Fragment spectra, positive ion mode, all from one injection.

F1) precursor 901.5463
901.5455(0.159) precursor / 873.5536(0.051) C54H73N4O6+ loss of CO / 623.2495(1.000) C35H35N4O7+ / 622.2399(0.185) / 607.2582(0.054) / 605.2388(0.807) C35H33N4O6+ / 595.2549(0.058) C34H35N4O6+ / 593.2754(0.037) / 591.2313(0.040) / 589.2443(0.057) C35H33N4O5+ / 577.2457(0.031) / 575.2635(0.051) / 573.2144(0.111) C34H29N4O5+ / 563.2277(0.429) C33H31N4O5+ / 562.2209(0.045) / 547.2350(0.037) / 545.2182(0.366) C33H29N4O4+ / 535.2322(0.025) / 529.2230(0.073) / 517.2212(0.046) / 499.2126(0.025) / 69.0705(0.027)
Assignment: Ion formula probably C55H73N4O7+. Eluted at 7.8 min.
Candidates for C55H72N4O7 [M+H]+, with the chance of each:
50% C=CC1=C(C)C2=NC1=CC1=NC(=C(CC)C1=CO)C=c1[nH]c3c(c1C)C(=O)C(O)(C(=O)OC)C=3C1=NC(=C2)C(C)C1CCC(=O)OCC=C(C)CCCC(C)CCCC(C)CCCC(C)C
50% something else

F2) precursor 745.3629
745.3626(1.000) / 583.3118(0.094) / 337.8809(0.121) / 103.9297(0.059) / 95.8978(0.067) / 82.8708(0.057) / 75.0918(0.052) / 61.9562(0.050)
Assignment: Ion formula probably C34H58NaO16+. This ion alone may not settle the call. Eluted at 6.5 min.

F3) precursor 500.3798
483.3520(0.037) / 233.1747(0.074) C12H25O4+ / 175.1330(0.250) C9H19O3+ / 117.0913(0.674) C6H13O2+ / 115.0756(0.055) C6H11O2+ / 101.0964(0.034) / 99.0807(0.038) / 59.0499(1.000) C3H7O+ / 57.0343(0.103) C3H5O+
Assignment: [M+NH4]+ of C24H50O9, probably PPG (8), CC(O)COC(C)COC(C)COC(C)COC(C)COC(C)COC(C)COC(C)CO. Class: Organooxygen compounds. Eluted at 6.7 min.
Candidates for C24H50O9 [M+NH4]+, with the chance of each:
72% PPG (8), CC(O)COC(C)COC(C)COC(C)COC(C)COC(C)COC(C)COC(C)CO
6% CC(O)COC(C)COC(C)COC(C)COCC(C)OCC(C)OCC(C)OCC(C)O
22% something else

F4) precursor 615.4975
615.5000(1.000) precursor / 597.4888(0.122) C39H65O4+ loss of H2O / 597.3948(0.088) / 523.4502(0.053) C36H59O2+ loss of C3H8O3 / 523.3418(0.493) / 337.2733(0.123) C21H37O3+ / 335.2579(0.087) C21H35O3+ / 261.2213(0.081) C18H29O+ / 221.1532(0.256) C14H21O2+ / 181.1222(0.085) C11H17O2+ / 171.1165(0.080) C13H15+ / 165.0908(0.109) C10H13O2+ / 157.1015(0.050) C12H13+ / 145.1011(0.072) C11H13+ / 135.1169(0.058) C10H15+ / 133.1013(0.053) C10H13+ / 125.0963(0.061) C8H13O+ / 121.1012(0.079) C9H13+ / 119.0857(0.065) C9H11+ / 109.1015(0.057) C8H13+ / 107.0858(0.090) C8H11+ / 95.0860(0.089) C7H11+
Assignment: Ion formula probably C39H67O5+. A better scan would help confirm this. Eluted at 7.3 min.

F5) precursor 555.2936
444.7395(0.048) / 393.2430(0.093) / 345.9262(0.042) / 337.9501(0.044) / 337.8946(0.084) / 337.8580(0.077) / 317.0623(0.049) / 313.2737(0.647) C19H37O3+ / 239.2373(0.086) C16H31O+ / 155.0106(1.000) C3H8O5P+ / 109.1016(0.077) C8H13+ / 109.0285(0.046) C6H5O2+ / 102.1095(0.035) / 98.9846(0.059) H4O4P+ / 95.0862(0.103) C7H11+ / 85.1019(0.102) C6H13+ / 83.0862(0.092) C6H11+ / 81.0704(0.053) C6H9+ / 71.0862(0.053) C5H11+ / 67.0551(0.052) C5H7+ / 57.0707(0.083) C4H9+
Assignment: Likely the lipid LPI 16:0 (C25H49O12P, [M+H-H2O]+). Eluted at 8.5 min.

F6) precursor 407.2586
407.2578(1.000) precursor / 389.2467(0.046) / 337.8660(0.047) / 283.1515(0.108) / 221.1533(0.079) C14H21O2+ loss of C13H14O / 209.1328(0.063) C16H17+ loss of C11H18O3 / 207.1384(0.050) C13H19O2+ / 207.0987(0.260) / 203.1429(0.047) C14H19O+ / 199.1113(0.072) C14H15O+ / 177.0890(0.100) / 171.1168(0.089) C13H15+ / 165.0908(0.118) C10H13O2+ / 163.0726(0.049) / 159.1165(0.068) C12H15+ / 157.1010(0.071) C12H13+ / 151.0754(0.094) C9H11O2+ / 145.1011(0.096) C11H13+ / 119.0857(0.052) C9H11+ / 105.0704(0.054) C8H9+ / 95.0496(0.109) C6H7O+ / 81.0705(0.050) C6H9+
Assignment: Ion formula probably C27H35O3+. Eluted at 6.6 min.

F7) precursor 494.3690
494.3685(0.668) precursor / 461.4300(0.032) / 401.2129(0.032) / 340.2924(0.064) / 338.1708(0.028) / 332.3157(1.000) C19H42NO3+ loss of C6H10O5 / 327.3542(0.029) / 321.8427(0.032) / 314.3060(0.220) C19H40NO2+ loss of C6H12O6 / 297.7208(0.028) / 244.2972(0.027) / 155.0113(0.047) / 127.0393(0.044) C6H7O3+ / 85.0296(0.029) / 74.0607(0.312) C3H8NO+ / 59.9421(0.025)
Assignment: Tentatively the lipid HexSPB 19:0;O3 (C25H51NO8, [M+H]+). Eluted at 6.9 min.

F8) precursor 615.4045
615.4026(1.000) precursor / 597.4868(0.172) / 597.3919(0.098) / 523.4508(0.063) / 523.3417(0.603) C33H47O5+ loss of C7H8 / 339.2889(0.069) C21H39O3+ / 337.2736(0.149) C21H37O3+ / 335.2586(0.115) C21H35O3+ / 261.2211(0.111) C18H29O+ / 221.1531(0.275) C14H21O2+ / 203.1431(0.068) C14H19O+ / 181.1223(0.091) C11H17O2+ / 171.1168(0.089) C13H15+ / 165.0910(0.115) C10H13O2+ / 145.1012(0.093) C11H13+ / 133.1013(0.065) C10H13+ / 125.0962(0.071) C8H13O+ / 121.1014(0.088) C9H13+ / 119.0857(0.076) C9H11+ / 109.1015(0.069) C8H13+ / 107.0858(0.101) C8H11+ / 95.0860(0.091) C7H11+
Assignment: Ion formula probably C40H55O5+. Eluted at 7.3 min.

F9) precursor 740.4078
703.2385(0.050) / 615.4014(0.044) / 599.4973(0.103) / 381.2625(0.271) / 349.2374(1.000) C21H33O4+ / 293.2108(0.044) C18H29O3+ / 275.2001(0.319) C18H27O2+ / 203.1947(0.046) / 126.8496(0.037) / 81.0703(0.051) C6H9+
Assignment: Ion formula probably C34H62NO16+. Eluted at 6.5 min.

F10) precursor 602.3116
602.3100(0.034) precursor / 527.2784(0.069) C26H43N2O7S+ loss of C2H5NO2 / 455.2572(1.000) C23H39N2O5S+ loss of C5H9NO4 / 370.2412(0.050) C20H36NO3S+ / 353.2144(0.027) / 352.2303(0.125) C20H34NO2S+ / 345.1479(0.024) / 344.1399(0.183) C15H24N2O5S+• / 335.2036(0.038) / 295.2267(0.051) C18H31O3+ / 277.2161(0.087) C18H29O2+ / 242.1208(0.077) C12H20NO2S+ / 231.0435(0.028) / 137.1324(0.030) / 95.0860(0.032) / 81.0705(0.035)
Assignment: Ion formula probably C28H48N3O9S+. Class: Carboxylic acids and derivatives. This ion alone may not settle the call. Eluted at 6.3 min.

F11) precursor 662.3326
587.3007(0.143) C28H47N2O9S+ loss of C2H5NO2 / 515.2788(1.000) C25H43N2O7S+ loss of C5H9NO4 / 483.2504(0.306) C27H35N2O6+ loss of C3H17NO5S / 465.2440(0.066) / 412.2498(0.084) / 408.2179(0.049) C17H34N3O6S+ / 380.2250(0.245) C21H34NO3S+ / 348.1980(0.092) / 337.1843(0.110) C19H29O3S+ / 308.0916(0.109) / 305.2116(0.112) C19H29O3+ / 305.1577(0.057) C18H25O2S+ / 285.1281(0.078) / 233.0589(0.166) C8H13N2O4S+ / 231.0444(0.079) / 201.1489(0.131) C11H21O3+ / 179.0480(0.220) / 169.1229(0.074) C10H17O2+ / 162.0223(0.141) C5H8NO3S+ / 137.0967(0.148) C9H13O+ / 109.1020(0.049) C8H13+ / 76.0224(0.045) C2H6NS+
Assignment: Ion formula probably C30H52N3O11S+. Eluted at 6.5 min.

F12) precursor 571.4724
571.4717(1.000) precursor / 261.2206(0.070) / 135.1168(0.159) C10H15+ / 133.1013(0.091) C10H13+ / 121.1014(0.238) C9H13+ / 119.0855(0.078) C9H11+ / 111.1171(0.160) C8H15+ / 109.1015(0.147) C8H13+ / 107.0858(0.141) C8H11+ / 105.0704(0.076) C8H9+ / 97.1016(0.410) C7H13+ / 95.0859(0.266) C7H11+ / 93.0704(0.262) C7H9+ / 91.0547(0.067) C7H7+ / 83.0861(0.419) C6H11+ / 81.0704(0.241) C6H9+ / 79.0548(0.156) C6H7+ / 71.0863(0.134) C5H11+ / 69.0706(0.329) C5H9+ / 67.0550(0.180) C5H7+ / 57.0707(0.161) C4H9+ / 55.0550(0.174) C4H7+
Assignment: Ion formula probably C37H63O4+. Eluted at 8.5 min.

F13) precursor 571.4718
571.4719(1.000) precursor / 261.2209(0.097) C18H29O+ / 149.1325(0.090) C11H17+ / 135.1168(0.160) C10H15+ / 133.1013(0.085) C10H13+ / 121.1014(0.245) C9H13+ / 119.0857(0.102) C9H11+ / 111.1171(0.156) C8H15+ / 109.1015(0.123) C8H13+ / 107.0858(0.168) C8H11+ / 105.0702(0.083) C8H9+ / 97.1016(0.464) C7H13+ / 95.0860(0.287) C7H11+ / 93.0704(0.263) C7H9+ / 83.0861(0.434) C6H11+ / 81.0704(0.265) C6H9+ / 79.0548(0.151) C6H7+ / 71.0861(0.120) C5H11+ / 69.0706(0.358) C5H9+ / 67.0550(0.211) C5H7+ / 57.0707(0.172) C4H9+ / 55.0550(0.177) C4H7+
Assignment: Ion formula probably C37H63O4+. Eluted at 7.6 min.

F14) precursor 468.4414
468.4413(1.000) precursor / 412.3780(0.016) / 368.3523(0.614) C23H46NO2+ loss of C6H12O / 328.3210(0.122) C20H42NO2+ loss of C9H16O / 311.2943(0.175) C20H39O2+ loss of C9H19NO / 123.1171(0.027) C9H15+ / 102.0917(0.033) C5H12NO+ / 85.0654(0.021) / 62.0608(0.072) C2H8NO+ / 57.0705(0.012)
Assignment: Likely CCCCCCCCCCCCCCCCCC(=O)OCCN1C(C)(C)CC(O)CC1(C)C or a close isomer (C29H57NO3, [M+H]+). Class: Fatty Acyls. Eluted at 7.7 min.
Candidates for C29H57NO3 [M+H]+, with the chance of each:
71% CCCCCCCCCCCCCCCCCC(=O)OCCN1C(C)(C)CC(O)CC1(C)C
29% something else

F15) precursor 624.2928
624.2922(1.000) precursor / 607.2647(0.045) C28H44N2NaO9S+ loss of NH3 / 606.2814(0.093) C28H45N3NaO8S+ loss of H2O / 579.2692(0.093) / 562.6011(0.026) / 527.6587(0.021) / 495.2501(0.806) C23H40N2NaO6S+ loss of C5H7NO3 / 477.2307(0.041) / 457.7365(0.030) / 440.6583(0.021) / 420.2217(0.028) / 376.2288(0.032) / 351.1958(0.189) / 349.1814(0.029) / 279.0580(0.036) / 278.0741(0.089) / 239.0951(0.027) / 221.0538(0.041) C8H10N2NaO4+ / 202.1907(0.021) / 145.8409(0.024) / 86.9706(0.020)
Assignment: Ion formula probably C28H47N3NaO9S+. Class: Carboxylic acids and derivatives. Eluted at 6.3 min.

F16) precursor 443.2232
443.2225(1.000) precursor / 413.2104(0.132) / 383.2024(0.072) C14H28N6NaO5+ loss of C2H4O2 / 381.1858(0.244) C14H26N6NaO5+ loss of C2H6O2 / 351.1764(0.036) C13H24N6NaO4+ loss of C3H8O3 / 351.1353(0.015) / 337.1578(0.018) / 300.7534(0.017) / 207.0992(0.032) / 177.0885(0.038) / 59.0499(0.021) C3H7O+ / 51.0024(0.015)
Assignment: Tentatively COCOCN(COC)c1nc(N(COC)COC)nc(N(COC)COC)n1 or a related isomer (C16H32N6O7, [M+Na]+). Class: Organonitrogen compounds. Eluted at 6.6 min.
Candidates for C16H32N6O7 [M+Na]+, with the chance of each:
27% COCOCN(COC)c1nc(N(COC)COC)nc(N(COC)COC)n1
12% COCN(COC)c1nc(N(COC)COC)nc(N(COC)COCCO)n1 (in silico)
61% something else

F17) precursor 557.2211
557.2203(1.000) precursor / 471.1819(0.118) / 457.9417(0.033) / 453.1749(0.153) / 385.1483(0.138) C16H26NaO9+ loss of C8H12O4 / 367.1368(0.246) C16H24NaO8+ loss of C8H14O5 / 313.2730(0.032) / 299.1093(0.188) / 281.0997(0.229) C12H18NaO6+ / 275.2001(0.031) C18H27O2+ / 229.7929(0.022) / 213.0733(0.055) C8H14NaO5+ / 195.0628(0.057) C8H12NaO4+ / 55.0137(0.023)
Assignment: [M+Na]+ of C24H38O13, probably CC(O)CC(=O)OC(C)CC(=O)OC(C)CC(=O)OC(C)CC(=O)OC(C)CC(=O)OC(C)CC(=O)O. Class: Carboxylic acids and derivatives. Eluted at 6.8 min.
Candidates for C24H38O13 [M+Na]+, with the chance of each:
79% CC(O)CC(=O)OC(C)CC(=O)OC(C)CC(=O)OC(C)CC(=O)OC(C)CC(=O)OC(C)CC(=O)O
21% something else

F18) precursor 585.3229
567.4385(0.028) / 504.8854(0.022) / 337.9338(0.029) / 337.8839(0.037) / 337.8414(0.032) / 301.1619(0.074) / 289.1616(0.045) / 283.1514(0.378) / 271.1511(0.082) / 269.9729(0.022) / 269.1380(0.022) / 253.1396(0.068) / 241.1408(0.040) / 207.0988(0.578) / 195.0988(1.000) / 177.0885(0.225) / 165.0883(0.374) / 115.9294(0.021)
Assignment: Candidate ion formulas, none certain: C28H50NaO11+ (score 0.10, explains 75%). Eluted at 6.5 min.

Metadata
Species: Goeppertia ornata
Mass spectrometer: Orbitrap Fusion
Setting: botanical garden, adult live plants
Material: leaf
Study: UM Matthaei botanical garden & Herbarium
